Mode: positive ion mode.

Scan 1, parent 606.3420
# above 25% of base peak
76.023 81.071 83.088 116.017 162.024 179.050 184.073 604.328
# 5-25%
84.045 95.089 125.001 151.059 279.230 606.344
Small ions: 83.088 C6H11+, 81.071 C6H9+. Eluted at 2.9 min.

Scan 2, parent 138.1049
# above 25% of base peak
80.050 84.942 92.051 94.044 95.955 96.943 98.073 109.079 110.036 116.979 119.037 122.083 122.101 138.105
No confident match or formula. Eluted at 5.3 min.

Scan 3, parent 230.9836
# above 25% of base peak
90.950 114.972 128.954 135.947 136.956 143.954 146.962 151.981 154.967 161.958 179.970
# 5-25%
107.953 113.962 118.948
Likely inorganic or metal-containing ion. (p = 0.80). Eluted at 6.7 min.

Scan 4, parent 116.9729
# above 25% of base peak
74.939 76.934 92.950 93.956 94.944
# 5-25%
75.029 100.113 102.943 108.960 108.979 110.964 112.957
Likely inorganic or metal-containing ion. (p = 0.80). Eluted at 6.9 min.

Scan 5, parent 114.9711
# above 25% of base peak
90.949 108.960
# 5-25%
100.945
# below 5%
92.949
Likely inorganic or metal-containing ion. (p = 0.80). Eluted at 6.9 min.

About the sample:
Species: Mus musculus
Instrument: maXis
Preparation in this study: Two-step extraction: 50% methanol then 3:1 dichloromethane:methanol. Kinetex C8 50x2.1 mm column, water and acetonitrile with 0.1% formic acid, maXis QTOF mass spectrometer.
Material: heart tissue
Health: uninfected control
Project: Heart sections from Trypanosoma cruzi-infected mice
